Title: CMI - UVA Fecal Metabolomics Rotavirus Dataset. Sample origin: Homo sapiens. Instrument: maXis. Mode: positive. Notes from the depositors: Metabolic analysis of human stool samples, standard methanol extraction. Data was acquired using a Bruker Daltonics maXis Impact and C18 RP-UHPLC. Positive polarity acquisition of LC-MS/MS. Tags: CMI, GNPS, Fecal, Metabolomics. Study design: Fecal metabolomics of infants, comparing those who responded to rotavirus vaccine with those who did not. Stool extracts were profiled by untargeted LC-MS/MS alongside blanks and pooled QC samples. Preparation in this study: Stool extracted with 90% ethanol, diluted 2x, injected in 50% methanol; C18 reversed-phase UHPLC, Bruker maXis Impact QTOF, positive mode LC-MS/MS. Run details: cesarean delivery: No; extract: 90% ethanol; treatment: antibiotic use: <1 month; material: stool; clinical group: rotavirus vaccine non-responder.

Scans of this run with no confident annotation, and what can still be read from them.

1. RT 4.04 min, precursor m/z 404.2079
tall [50-100%] | 105.070 [C8H9+]
medium [15-50%] | 121.065 [C8H9O+]
short [0-15%] | 77.039; 79.053; 83.012; 83.050; 85.027; 93.070 [C7H9+]; 105.031; 106.073; 129.055 [C6H9O3+]; 131.086; 147.063; 163.075; 248.153; 267.127; 282.083; 370.182; 387.182; 402.277
ID: Ion C22H30NO6+, likely [M+NH4]+ of C22H26O6; structure open. Estimated probability 0.88.
Structure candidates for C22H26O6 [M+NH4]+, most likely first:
- Cc1ccc(C2OC3COC(c4ccc(C)cc4)OC3C(C(O)CO)O2)cc1: 0.33
- Cc1ccccc1C1OC2COC(c3ccccc3C)OC2C(C(O)CO)O1: 0.08
- Cc1ccc(C2OCC(C(O)C(O)C3COC(c4ccc(C)cc4)O3)O2)cc1: 0.08
- Cc1ccc(C2OCC(C3OC(c4ccc(C)cc4)OC3C(O)CO)O2)cc1: 0.05
- other: 0.46

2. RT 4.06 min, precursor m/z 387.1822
tall [50-100%] | 105.070 [C8H9+]
medium [15-50%] | 93.070 [C7H9+]; 121.066 [C8H9O+]
short [0-15%] | 81.034 [C5H5O+]; 95.050; 99.080 [C6H11O+]; 105.022; 105.047; 106.076; 109.101 [C8H13+]; 110.067; 113.031; 129.066; 132.084; 133.076; 149.060 [C9H9O2+]; 153.069 [C12H9+]; 155.085 [C12H11+]; 161.129; 167.074; 169.101 [C13H13+]; 173.127; 190.095; 200.116; 205.132; 206.962; 213.091 [C14H13O2+ (loss of C8H14O4)]; 229.112; 230.116; 245.067; 245.096; 267.133; 269.140 [C14H21O5+ (loss of C8H6O)]; 288.118; 321.120; 371.212
ID: Ion C22H27O6+, likely [M+H]+ of C22H26O6; structure open. This scan alone may not settle the call. Estimated probability 0.77.
Structure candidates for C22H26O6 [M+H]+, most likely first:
- Cc1ccc(C2OC3COC(c4ccc(C)cc4)OC3C(C(O)CO)O2)cc1: 0.28
- Cc1cccc(C2OC3COC(c4cccc(C)c4)OC3C(C(O)CO)O2)c1: 0.07
- Cc1ccc(C2OC3COC(c4ccccc4C)OC3C(C(O)CO)O2)cc1: 0.04
- Cc1ccccc1C1OC2COC(c3ccccc3C)OC2C(C(O)CO)O1: 0.03
- other: 0.58

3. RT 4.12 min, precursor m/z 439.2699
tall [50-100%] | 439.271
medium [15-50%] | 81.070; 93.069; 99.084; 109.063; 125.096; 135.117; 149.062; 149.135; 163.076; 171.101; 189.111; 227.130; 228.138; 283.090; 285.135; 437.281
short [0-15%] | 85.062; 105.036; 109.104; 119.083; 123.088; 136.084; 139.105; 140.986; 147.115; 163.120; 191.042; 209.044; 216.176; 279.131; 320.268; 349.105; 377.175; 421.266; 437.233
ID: Best ion formula, uncertain: C24H39O7+. This scan alone may not settle the call.

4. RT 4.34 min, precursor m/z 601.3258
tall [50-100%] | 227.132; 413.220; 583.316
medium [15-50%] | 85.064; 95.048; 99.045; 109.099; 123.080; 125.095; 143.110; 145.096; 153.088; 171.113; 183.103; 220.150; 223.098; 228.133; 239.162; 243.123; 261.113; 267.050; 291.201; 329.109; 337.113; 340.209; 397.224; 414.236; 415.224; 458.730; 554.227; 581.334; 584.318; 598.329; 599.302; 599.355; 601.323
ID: Composition C30H49O12+; not identified further. This scan alone may not settle the call.

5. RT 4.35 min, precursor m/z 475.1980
tall [50-100%] | 149.061 [C9H9O2+]
medium [15-50%] | 105.034 [C7H5O+]; 163.077; 193.088
short [0-15%] | 81.069; 83.052; 95.048; 111.080 [C7H11O+]; 117.089; 118.066; 125.022; 125.098; 133.104; 135.081 [C9H11O+]; 137.094; 149.023 [C8H5O3+]; 150.067; 151.075 [C9H11O2+]; 158.995; 169.182; 189.107; 189.151; 194.088; 204.138; 211.110; 233.182; 264.121; 298.268; 302.180; 304.867; 406.191; 415.176 [C23H27O7+ (loss of C2H4O2)]; 457.285; 457.335; 473.249; 473.310
ID: Best ion formula, uncertain: C25H31O9+. Another ion of the same compound would help confirm this. Estimated probability 0.67.

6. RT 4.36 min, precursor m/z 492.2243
tall [50-100%] | 149.061 [C9H9O2+]
medium [15-50%] | 105.034 [C7H5O+]; 117.091 [C6H13O2+]; 163.075 [C10H11O2+]; 193.089 [C14H11N+•]
short [0-15%] | 81.069; 83.047; 105.072; 106.038; 109.104; 119.084; 149.024 [C8H5O3+]; 150.063; 151.074; 151.115; 152.117; 157.107; 159.119; 160.993 [CH5O9+]; 161.135; 164.059; 168.091; 205.120; 206.140 [C9H20NO4+]; 208.102; 212.123; 229.121; 233.080; 235.133 [C14H19O3+]; 303.129; 377.261; 379.215; 445.751; 478.330; 489.320; 490.367
ID: Composition C25H34NO9+; not identified further. This scan alone may not settle the call. Estimated probability 0.96.

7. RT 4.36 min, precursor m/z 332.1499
tall [50-100%] | 149.060 [C9H9O2+ (loss of C9H13NO3)]
short [0-15%] | 81.070 [C6H9+]; 91.051; 95.052; 99.080 [C6H11O+]; 105.034 [C7H5O+]; 107.087 [C8H11+]; 119.085 [C9H11+]; 125.060 [C7H9O2+]; 125.099; 142.981; 150.064; 158.080; 169.086; 173.044; 178.113; 201.056; 208.108; 235.096; 237.091; 248.112; 252.130; 269.103; 293.328; 295.224; 316.194; 330.165; 330.203
ID: Best ion formula, uncertain: C18H22NO5+. Estimated probability 0.80.

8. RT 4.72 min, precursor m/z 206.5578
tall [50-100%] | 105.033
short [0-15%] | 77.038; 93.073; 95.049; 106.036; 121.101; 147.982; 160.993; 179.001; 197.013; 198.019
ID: No formula scored well. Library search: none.

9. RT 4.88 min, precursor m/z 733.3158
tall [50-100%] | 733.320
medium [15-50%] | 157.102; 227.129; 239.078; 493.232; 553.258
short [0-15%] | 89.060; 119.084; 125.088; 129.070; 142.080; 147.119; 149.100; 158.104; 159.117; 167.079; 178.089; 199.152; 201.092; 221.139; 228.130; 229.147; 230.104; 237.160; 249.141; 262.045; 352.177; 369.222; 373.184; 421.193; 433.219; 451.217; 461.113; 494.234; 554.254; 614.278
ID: Small ions: 159.117 C12H15+, 157.102 C12H13+, 129.070 C10H9+, 89.060 C4H9O2+. Often a marker: 89.060 (polyethylene glycol unit); isomers are possible. No formula scored well. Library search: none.

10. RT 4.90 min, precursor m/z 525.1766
tall [50-100%] | 180.991; 234.998; 262.997; 305.095 [C23H13O+]
medium [15-50%] | 81.071 [C6H9+]; 83.087; 96.092; 105.033 [C7H5O+]; 123.079 [C6H12NaO+]; 136.052 [C8H8O2+•]; 141.059; 145.007; 148.126 [C11H16+•]; 157.084 [C6H14NaO3+]; 160.999; 163.076 [C10H11O2+]; 165.022; 187.079; 189.000 [C4H6NaO7+]; 199.000; 216.990; 227.129 [C12H19O4+]; 244.987; 261.107; 319.061; 319.152 [C16H24NaO5+]; 337.103; 347.259; 373.160; 375.122; 393.140; 434.286; 442.988; 507.334; 522.357; 523.339
ID: Ion C26H30NaO10+, likely [M+Na]+ of C26H30O10; structure open. Class: Benzene and substituted derivatives. Another ion of the same compound would help confirm this. Estimated probability 0.87.

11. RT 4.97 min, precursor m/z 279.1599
tall [50-100%] | 149.024 [C8H5O3+ (loss of C8H18O)]
medium [15-50%] | 121.101 [C9H13+ (loss of C7H10O4)]
short [0-15%] | 82.070; 83.086 [C6H11+ (loss of C10H12O4)]; 93.072; 95.088; 97.097; 105.071; 108.022; 109.067; 109.101 [C8H13+ (loss of C8H10O4)]; 119.049 [C8H7O+ (loss of C8H16O3)]; 121.021; 128.990; 131.090; 133.060; 138.055; 144.955; 150.035; 151.029; 155.107 [C9H15O2+ (loss of C7H8O2)]; 158.924; 158.997; 159.108; 167.034 [C8H7O4+ (loss of C8H16)]; 167.105; 174.902; 180.997; 181.124; 185.925; 198.053; 229.029; 234.071; 235.178; 260.049; 277.209
ID: Ion C16H23O4+, likely [M+H]+ of C16H22O4; structure open. Class: Benzene and substituted derivatives. Estimated probability 0.81.
Structure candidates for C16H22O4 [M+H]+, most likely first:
- Octyl hydrogen phthalate, CCCCCCCCOC(=O)c1ccccc1C(=O)O: 0.07
- Dibutyl phthalate, CCCCOC(=O)c1ccccc1C(=O)OCCCC: 0.04
- Diisobutyl phthalate, CC(C)COC(=O)c1ccccc1C(=O)OCC(C)C: 0.03
- other: 0.86

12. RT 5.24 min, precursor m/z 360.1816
tall [50-100%] | 105.034 [C7H5O+]; 163.076 [C10H11O2+ (loss of C10H15NO3)]
short [0-15%] | 106.036; 164.080
ID: [M+NH4]+ of C20H22O5; probably Di(propylene glycol) dibenzoate, CC(COCC(C)OC(=O)c1ccccc1)OC(=O)c1ccccc1 or a near isomer. Class: Benzene and substituted derivatives. Estimated probability 0.83.
Structure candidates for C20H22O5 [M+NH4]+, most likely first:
- Di(propylene glycol) dibenzoate, CC(COCC(C)OC(=O)c1ccccc1)OC(=O)c1ccccc1: 0.31
- 2-(2-benzoyloxypropoxy)propyl benzoate, CC(COC(=O)c1ccccc1)OCC(C)OC(=O)c1ccccc1: 0.14
- 2-(1-benzoyloxypropan-2-yloxy)propyl benzoate, CC(COC(=O)c1ccccc1)OC(C)COC(=O)c1ccccc1: 0.06
- 3-(3-benzoyloxypropoxy)propyl benzoate, O=C(OCCCOCCCOC(=O)c1ccccc1)c1ccccc1: 0.04
- other: 0.45

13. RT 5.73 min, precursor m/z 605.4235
tall [50-100%] | 605.424 [precursor]
short [0-15%] | 80.055; 85.102 [C6H13+]; 87.044 [C4H7O2+]; 89.059 [C4H9O2+]; 90.062; 91.056; 102.065; 111.076; 113.133 [C8H17+]; 117.090; 121.065 [C8H9O+]; 124.082; 131.070 [C6H11O3+]; 133.086 [C6H13O3+]; 135.083; 144.082; 149.094; 165.093; 166.091; 177.114; 204.109; 221.136; 232.132; 251.086; 254.151; 365.142 [C13H26NaO10+]; 377.216 [C16H34NaO8+]; 407.204; 451.235; 570.830; 581.830; 602.334; 603.341; 603.385; 603.841
ID: Tentatively Polidocanol, CCCCCCCCCCCCOCCOCCOCCOCCOCCOCCOCCOCCOCCO or a related isomer (C30H62O10, [M+Na]+). Estimated probability 0.58.
Structure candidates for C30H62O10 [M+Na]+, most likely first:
- Polidocanol, CCCCCCCCCCCCOCCOCCOCCOCCOCCOCCOCCOCCOCCO: 0.58
- other: 0.42

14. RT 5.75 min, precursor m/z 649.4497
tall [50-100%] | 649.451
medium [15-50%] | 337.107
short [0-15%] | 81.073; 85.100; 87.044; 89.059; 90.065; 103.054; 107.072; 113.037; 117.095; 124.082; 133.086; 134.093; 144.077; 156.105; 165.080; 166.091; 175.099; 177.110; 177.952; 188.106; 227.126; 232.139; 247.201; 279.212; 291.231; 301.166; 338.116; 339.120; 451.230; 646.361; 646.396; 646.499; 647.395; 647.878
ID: Best ion formula, uncertain: C32H66NaO11+. Another ion of the same compound would help confirm this.

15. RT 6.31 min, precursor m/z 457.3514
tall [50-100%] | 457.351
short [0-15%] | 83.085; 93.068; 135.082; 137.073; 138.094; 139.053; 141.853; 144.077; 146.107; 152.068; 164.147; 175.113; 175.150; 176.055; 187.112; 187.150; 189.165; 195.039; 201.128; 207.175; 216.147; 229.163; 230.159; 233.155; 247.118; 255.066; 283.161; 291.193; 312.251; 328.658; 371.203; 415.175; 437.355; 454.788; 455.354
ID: Small ions: 144.077 C5H10N3O2+, 83.085 C6H11+. No formula scored well. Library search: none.

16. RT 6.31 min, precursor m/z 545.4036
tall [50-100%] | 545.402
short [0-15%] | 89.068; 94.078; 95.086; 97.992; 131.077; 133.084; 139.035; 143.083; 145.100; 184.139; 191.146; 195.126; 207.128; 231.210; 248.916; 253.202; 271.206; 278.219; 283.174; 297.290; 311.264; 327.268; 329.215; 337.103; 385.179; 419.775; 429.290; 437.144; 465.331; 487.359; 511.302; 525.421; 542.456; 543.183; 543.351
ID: Best ion formula, uncertain: C28H58NaO8+. Another ion of the same compound would help confirm this.
